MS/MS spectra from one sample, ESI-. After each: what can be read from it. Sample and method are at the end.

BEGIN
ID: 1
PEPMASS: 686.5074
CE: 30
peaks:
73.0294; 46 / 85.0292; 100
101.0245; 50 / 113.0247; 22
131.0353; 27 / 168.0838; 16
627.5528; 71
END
Best ion formula, uncertain: C42H69O7-. It comes off at 777 s.

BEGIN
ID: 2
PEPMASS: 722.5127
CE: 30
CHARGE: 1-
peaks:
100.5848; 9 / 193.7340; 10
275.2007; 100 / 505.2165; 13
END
A weak lead: PE O-36:5, C41H74NO7P, [M-H]-. A better scan would help confirm this. It comes off at 777 s.

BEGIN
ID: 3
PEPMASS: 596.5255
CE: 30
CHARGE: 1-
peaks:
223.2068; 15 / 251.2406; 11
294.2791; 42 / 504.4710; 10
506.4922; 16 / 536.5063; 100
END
Losses from the precursor: C2H4O2 to 536.5063. Peaks explained: 294.2791 C19H36NO-, 223.2068 C15H27O-. Ion formula C36H70NO5-; adduct and structure open. It comes off at 779 s.

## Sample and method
Source: Caenorhabditis elegans
Acquired on: Thermo Orbitrap ID-X Tribrid
Study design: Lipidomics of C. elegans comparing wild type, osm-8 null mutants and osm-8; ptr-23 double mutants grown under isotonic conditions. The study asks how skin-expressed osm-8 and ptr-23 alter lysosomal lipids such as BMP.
Run details: method: negative mode lipidomics, C18; genotype: wild type; time: day 1 adult; material: whole worms (day 1 adults); medium: NGM plates with OP50, 51 mM NaCl
Title: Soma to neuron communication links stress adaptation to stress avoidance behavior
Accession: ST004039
